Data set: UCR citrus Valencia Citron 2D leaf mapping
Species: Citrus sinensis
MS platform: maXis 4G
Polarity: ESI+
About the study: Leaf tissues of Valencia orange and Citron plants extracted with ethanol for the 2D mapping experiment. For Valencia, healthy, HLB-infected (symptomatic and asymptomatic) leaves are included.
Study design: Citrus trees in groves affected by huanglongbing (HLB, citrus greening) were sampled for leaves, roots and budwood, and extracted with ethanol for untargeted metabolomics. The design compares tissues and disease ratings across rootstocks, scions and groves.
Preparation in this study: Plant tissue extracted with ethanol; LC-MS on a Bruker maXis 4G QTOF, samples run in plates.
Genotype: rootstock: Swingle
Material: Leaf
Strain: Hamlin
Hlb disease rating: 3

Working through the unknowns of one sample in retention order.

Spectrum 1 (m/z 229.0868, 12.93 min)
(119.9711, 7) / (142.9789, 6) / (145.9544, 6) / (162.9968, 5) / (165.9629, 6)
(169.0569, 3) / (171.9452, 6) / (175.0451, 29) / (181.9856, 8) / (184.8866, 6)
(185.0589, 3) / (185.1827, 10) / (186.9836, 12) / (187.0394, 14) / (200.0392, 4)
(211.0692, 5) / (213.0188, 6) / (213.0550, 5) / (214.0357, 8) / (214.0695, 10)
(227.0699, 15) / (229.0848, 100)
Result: Mass differences fit C3H6 to 187.0394. Composition C14H13O3+; not identified further. A better scan would help confirm this.

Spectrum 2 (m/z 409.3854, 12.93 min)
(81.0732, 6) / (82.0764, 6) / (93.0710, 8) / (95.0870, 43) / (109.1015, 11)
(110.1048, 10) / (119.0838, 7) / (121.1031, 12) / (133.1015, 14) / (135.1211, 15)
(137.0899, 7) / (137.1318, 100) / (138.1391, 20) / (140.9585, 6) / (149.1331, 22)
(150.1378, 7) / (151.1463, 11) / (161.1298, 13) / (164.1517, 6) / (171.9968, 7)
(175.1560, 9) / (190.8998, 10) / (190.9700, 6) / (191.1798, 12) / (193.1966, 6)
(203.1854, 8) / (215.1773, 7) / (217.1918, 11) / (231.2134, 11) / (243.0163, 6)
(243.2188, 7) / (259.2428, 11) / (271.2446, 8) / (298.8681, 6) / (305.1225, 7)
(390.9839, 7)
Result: Composition C30H49+; not identified further. A better scan would help confirm this.

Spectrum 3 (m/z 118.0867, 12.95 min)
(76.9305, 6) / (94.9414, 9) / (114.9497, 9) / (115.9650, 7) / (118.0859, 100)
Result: Ion formula probably C5H12NO2+.

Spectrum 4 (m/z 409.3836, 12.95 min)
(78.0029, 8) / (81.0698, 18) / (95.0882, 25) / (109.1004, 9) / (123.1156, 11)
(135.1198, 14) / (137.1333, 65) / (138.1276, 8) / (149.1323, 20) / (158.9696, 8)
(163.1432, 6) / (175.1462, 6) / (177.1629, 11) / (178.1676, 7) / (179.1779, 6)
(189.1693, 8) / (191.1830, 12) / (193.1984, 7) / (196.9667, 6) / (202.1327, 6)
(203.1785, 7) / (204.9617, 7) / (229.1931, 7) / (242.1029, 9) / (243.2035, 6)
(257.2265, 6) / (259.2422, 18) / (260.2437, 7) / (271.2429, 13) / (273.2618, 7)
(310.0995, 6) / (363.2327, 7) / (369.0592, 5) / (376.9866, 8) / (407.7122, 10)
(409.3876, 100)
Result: Low-mass fragments fit 163.1432 C7H19N2O2+, 149.1323 C11H17+, 138.1276 C9H16N+, 137.1333 C10H17+, 81.0698 C6H9+. No confident formula. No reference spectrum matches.

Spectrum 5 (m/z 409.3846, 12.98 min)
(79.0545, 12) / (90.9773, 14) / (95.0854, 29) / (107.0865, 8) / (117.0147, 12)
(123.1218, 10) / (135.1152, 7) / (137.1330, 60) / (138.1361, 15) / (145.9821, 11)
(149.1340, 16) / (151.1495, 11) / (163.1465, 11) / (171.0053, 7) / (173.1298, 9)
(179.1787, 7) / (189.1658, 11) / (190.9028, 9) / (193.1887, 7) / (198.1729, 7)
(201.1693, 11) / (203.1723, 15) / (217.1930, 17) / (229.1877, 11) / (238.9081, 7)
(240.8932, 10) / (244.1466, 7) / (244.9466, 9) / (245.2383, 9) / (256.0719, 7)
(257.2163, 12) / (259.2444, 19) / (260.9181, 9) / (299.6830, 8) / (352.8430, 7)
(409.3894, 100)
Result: Low-mass fragments fit 151.1495 C11H19+, 137.1330 C10H17+, 107.0865 C8H11+, 95.0854 C7H11+, 79.0545 C6H7+. No confident formula. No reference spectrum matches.

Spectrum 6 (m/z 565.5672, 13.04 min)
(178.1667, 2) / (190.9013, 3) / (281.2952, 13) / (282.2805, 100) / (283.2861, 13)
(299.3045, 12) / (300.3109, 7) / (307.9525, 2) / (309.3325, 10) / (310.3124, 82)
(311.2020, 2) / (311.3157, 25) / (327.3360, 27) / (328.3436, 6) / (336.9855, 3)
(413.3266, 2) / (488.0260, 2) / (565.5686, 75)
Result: Likely N-[2-(hexadecanoylamino)ethyl]octadecanamide, CCCCCCCCCCCCCCCCCC(=O)NCCNC(=O)CCCCCCCCCCCCCCC or a close isomer (C36H72N2O2, [M+H]+).
Ranked candidates for C36H72N2O2 [M+H]+: N-[2-(hexadecanoylamino)ethyl]octadecanamide, CCCCCCCCCCCCCCCCCC(=O)NCCNC(=O)CCCCCCCCCCCCCCC (0.72); something else (0.28)

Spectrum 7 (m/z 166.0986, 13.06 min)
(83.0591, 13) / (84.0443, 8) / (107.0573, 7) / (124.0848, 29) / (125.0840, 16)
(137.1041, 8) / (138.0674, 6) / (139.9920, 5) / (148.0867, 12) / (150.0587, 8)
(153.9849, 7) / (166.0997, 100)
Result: Mass differences fit H2O to 148.0867, C2H4 to 138.0674. Low-mass fragments fit 84.0443 C4H6NO+. Commonly read as 84.0443 (glutamate or glutamine fragment), though other structures fit. No confident formula. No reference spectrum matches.

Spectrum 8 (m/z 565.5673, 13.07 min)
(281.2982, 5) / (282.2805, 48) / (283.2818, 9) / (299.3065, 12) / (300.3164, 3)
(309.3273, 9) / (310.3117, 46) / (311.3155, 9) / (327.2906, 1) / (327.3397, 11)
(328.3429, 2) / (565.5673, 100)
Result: Likely N-[2-(hexadecanoylamino)ethyl]octadecanamide, CCCCCCCCCCCCCCCCCC(=O)NCCNC(=O)CCCCCCCCCCCCCCC or a close isomer (C36H72N2O2, [M+H]+). Class: Fatty Acyls.
Ranked candidates for C36H72N2O2 [M+H]+: N-[2-(hexadecanoylamino)ethyl]octadecanamide, CCCCCCCCCCCCCCCCCC(=O)NCCNC(=O)CCCCCCCCCCCCCCC (0.73); something else (0.27)

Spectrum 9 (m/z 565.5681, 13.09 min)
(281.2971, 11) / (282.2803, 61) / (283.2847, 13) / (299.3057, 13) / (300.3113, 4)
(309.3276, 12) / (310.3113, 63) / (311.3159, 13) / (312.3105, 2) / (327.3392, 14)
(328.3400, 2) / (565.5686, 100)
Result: Likely N-[2-(hexadecanoylamino)ethyl]octadecanamide, CCCCCCCCCCCCCCCCCC(=O)NCCNC(=O)CCCCCCCCCCCCCCC or a close isomer (C36H72N2O2, [M+H]+). Class: Fatty Acyls.
Ranked candidates for C36H72N2O2 [M+H]+: N-[2-(hexadecanoylamino)ethyl]octadecanamide, CCCCCCCCCCCCCCCCCC(=O)NCCNC(=O)CCCCCCCCCCCCCCC (0.73); something else (0.27)

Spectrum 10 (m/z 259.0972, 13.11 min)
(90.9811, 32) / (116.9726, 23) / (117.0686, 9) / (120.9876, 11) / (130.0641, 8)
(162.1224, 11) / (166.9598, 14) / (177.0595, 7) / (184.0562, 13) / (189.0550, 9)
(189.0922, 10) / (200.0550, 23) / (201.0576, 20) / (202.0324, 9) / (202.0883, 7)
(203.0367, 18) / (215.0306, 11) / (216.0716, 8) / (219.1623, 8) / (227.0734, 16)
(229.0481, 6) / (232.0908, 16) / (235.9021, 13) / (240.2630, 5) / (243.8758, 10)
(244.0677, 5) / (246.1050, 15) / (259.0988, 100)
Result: Ion formula probably C15H15O4+. Some main peaks are unassigned, so the spectrum may be mixed.

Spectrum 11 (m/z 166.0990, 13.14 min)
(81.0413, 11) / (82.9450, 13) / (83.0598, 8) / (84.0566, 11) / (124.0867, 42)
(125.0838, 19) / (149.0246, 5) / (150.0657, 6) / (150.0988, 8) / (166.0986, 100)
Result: Ion formula probably C8H12N3O+. A better scan would help confirm this.
Ranked candidates for C8H11N3O [M+H]+: N-(2,5-dimethylpyrimidin-4-yl)acetamide, CC(=O)Nc1nc(C)ncc1C (in silico) (0.06); CC(=O)Nc1cnc(C)nc1C (in silico) (0.03); CC(=O)Nc1nc(C)cnc1C (in silico) (0.03); something else (0.88)

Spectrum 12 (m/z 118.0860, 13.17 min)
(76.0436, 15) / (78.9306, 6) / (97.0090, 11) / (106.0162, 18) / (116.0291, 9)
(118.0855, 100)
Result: Ion formula probably C5H12NO2+.

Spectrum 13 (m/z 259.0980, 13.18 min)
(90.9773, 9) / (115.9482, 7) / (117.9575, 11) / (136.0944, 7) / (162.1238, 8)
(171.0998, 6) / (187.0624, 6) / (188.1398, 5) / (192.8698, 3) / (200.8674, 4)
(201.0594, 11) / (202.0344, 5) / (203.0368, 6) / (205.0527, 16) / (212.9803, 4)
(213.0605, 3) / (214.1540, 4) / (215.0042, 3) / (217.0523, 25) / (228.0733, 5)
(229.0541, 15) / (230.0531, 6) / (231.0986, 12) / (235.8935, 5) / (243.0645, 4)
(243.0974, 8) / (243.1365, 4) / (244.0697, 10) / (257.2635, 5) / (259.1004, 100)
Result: Mass differences fit C3H6 to 217.0523, C4H8 to 203.0368. No confident formula. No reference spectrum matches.

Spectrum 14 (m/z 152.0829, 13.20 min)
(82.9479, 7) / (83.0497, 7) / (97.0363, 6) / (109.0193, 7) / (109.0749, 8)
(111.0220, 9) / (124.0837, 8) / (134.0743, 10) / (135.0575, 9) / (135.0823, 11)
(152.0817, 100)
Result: Ion formula probably C7H10N3O+. A better scan would help confirm this.

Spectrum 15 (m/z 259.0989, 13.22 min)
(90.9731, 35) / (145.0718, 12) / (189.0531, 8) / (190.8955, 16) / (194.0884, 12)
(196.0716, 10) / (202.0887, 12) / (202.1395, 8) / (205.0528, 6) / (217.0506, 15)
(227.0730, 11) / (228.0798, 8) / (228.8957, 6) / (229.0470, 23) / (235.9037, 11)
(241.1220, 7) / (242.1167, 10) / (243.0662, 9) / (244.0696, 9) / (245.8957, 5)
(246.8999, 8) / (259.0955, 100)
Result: Mass differences fit CH4O to 227.0730, C3H6 to 217.0506. Composition C15H15O4+; not identified further. A better scan would help confirm this. Some main peaks are unassigned, so the spectrum may be mixed.

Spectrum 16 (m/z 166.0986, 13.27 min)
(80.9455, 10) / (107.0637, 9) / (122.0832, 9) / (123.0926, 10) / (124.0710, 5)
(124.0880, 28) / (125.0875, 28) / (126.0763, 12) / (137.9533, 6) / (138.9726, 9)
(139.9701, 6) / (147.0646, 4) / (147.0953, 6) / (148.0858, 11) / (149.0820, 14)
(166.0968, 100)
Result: Mass differences fit C2H2O to 124.0880, HNCO to 123.0926. Composition C8H12N3O+; not identified further. A better scan would help confirm this.
